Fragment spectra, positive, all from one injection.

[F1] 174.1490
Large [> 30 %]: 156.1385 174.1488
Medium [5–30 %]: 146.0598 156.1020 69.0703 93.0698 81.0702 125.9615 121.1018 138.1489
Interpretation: Tentatively 9-aminononanoic acid, NCCCCCCCCC(=O)O (C9H19NO2, [M+H]+). Confidence 0.64. Observed at 1.7 min.
Ranked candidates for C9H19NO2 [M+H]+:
64% 9-aminononanoic acid, NCCCCCCCCC(=O)O
36% none of these
Peak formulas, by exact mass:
174.1488 = C9H20NO2+ precursor
156.1385 = C9H18NO+ loss of H2O
121.1018 = C9H13+ loss of 2 H2O + NH3
93.0698 = C7H9+ loss of C2H11NO2
81.0702 = C6H9+ loss of C3H11NO2
69.0703 = C5H9+

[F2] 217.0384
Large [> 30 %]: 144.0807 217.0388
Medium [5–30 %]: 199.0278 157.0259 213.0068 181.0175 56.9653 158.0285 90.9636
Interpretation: Precursor loses H2O to 199.0278. Observed at 1.7 min.

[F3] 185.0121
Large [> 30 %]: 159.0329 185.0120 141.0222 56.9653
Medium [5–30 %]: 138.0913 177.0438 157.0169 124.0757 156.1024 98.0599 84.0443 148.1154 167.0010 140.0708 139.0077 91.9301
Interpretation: Reads as calcium adduct ion (CaC6H9O4+). Confidence 0.71. Observed at 0.7 min.

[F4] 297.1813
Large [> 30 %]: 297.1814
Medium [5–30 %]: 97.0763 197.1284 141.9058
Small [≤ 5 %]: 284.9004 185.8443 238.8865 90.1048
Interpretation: Ion C15H25N2O4+, likely [M+H]+ of C15H24N2O4; structure open. A better scan would help confirm this. Confidence 0.80. Observed at 2.0 min.
Peak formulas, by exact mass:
297.1814 = C15H25N2O4+ precursor
197.1284 = C10H17N2O2+
97.0763 = C5H9N2+

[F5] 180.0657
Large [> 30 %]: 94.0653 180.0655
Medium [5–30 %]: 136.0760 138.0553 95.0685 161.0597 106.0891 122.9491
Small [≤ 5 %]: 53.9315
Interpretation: [M+H]+ of C9H9NO3, probably 4-Acetamidobenzoic acid, CC(=O)Nc1ccc(C(=O)O)cc1. Confidence 0.89. Observed at 2.0 min.
Ranked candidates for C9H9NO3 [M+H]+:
89% 4-Acetamidobenzoic acid, CC(=O)Nc1ccc(C(=O)O)cc1
11% none of these
Peak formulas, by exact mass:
180.0655 = C9H10NO3+ precursor
138.0553 = C7H8NO2+ loss of C2H2O
136.0760 = C8H10NO+ loss of CO2
94.0653 = C6H8N+ loss of C3H2O3

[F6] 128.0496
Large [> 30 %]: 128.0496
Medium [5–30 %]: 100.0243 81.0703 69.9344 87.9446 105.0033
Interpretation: Tentative composition C9H6N+. Another ion of the same compound would help confirm this. Observed at 1.1 min.

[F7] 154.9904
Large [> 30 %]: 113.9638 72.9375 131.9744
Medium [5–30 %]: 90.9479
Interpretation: Reads as inorganic or metal-containing ion. Confidence 0.80. Observed at 1.9 min.

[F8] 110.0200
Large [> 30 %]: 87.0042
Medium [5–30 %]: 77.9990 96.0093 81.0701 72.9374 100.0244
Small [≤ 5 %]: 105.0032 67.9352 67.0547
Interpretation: Reads as magnesium adduct ion (MgC2H4N3O+). Confidence 0.92. Observed at 1.4 min.

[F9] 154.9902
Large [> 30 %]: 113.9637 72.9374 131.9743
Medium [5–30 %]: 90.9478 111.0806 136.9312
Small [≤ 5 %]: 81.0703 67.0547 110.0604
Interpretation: Reads as inorganic or metal-containing ion. Confidence 0.80. Observed at 1.3 min.

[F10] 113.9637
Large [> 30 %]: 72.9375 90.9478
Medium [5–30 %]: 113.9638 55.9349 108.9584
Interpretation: Reads as inorganic or metal-containing ion. Confidence 0.80. Observed at 1.5 min.

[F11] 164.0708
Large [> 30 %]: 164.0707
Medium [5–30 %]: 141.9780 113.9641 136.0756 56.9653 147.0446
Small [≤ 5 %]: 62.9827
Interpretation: Tentative composition C9H10NO2+. A better scan would help confirm this. Observed at 1.9 min.

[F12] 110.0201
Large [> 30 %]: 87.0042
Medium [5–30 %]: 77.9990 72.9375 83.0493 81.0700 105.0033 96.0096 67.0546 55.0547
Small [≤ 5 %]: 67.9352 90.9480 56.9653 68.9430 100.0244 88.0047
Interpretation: Reads as magnesium adduct ion (MgC2H4N3O+). A better scan would help confirm this. Confidence 0.89. Observed at 0.7 min.

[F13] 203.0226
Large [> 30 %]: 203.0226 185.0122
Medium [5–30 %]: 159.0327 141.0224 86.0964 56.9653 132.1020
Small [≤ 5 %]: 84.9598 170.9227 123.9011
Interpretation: Reads as calcium adduct ion (CaC6H11O5+). Confidence 0.80. Observed at 0.7 min.

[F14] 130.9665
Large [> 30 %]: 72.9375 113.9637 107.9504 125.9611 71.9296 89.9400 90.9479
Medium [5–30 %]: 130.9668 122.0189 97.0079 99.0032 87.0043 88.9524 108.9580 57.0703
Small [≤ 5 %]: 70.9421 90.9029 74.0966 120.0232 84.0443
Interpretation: Reads as inorganic or metal-containing ion. Confidence 0.80. Observed at 1.6 min.

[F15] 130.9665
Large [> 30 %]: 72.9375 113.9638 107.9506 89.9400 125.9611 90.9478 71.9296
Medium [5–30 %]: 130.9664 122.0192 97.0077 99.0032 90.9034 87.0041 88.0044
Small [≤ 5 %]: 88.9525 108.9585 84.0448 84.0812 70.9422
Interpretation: Reads as inorganic or metal-containing ion. Confidence 0.80. Observed at 1.1 min.

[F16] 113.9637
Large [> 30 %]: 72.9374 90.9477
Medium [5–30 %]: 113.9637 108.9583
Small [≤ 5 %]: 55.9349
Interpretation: Reads as inorganic or metal-containing ion. Confidence 0.80. Observed at 0.8 min.

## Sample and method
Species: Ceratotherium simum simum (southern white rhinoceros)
Acquired on: Q Exactive
Setting: zoo
Method: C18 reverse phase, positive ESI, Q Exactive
Extract: methanol-water (1:1)
Material: feces
Sex: female
Health: healthy
Latitude and longitude as deposited: 32.88 N, 117.23 W
Study: SD Zoo - Rhino fecal samples 2019
Tags: Rhino, fecal
MassIVE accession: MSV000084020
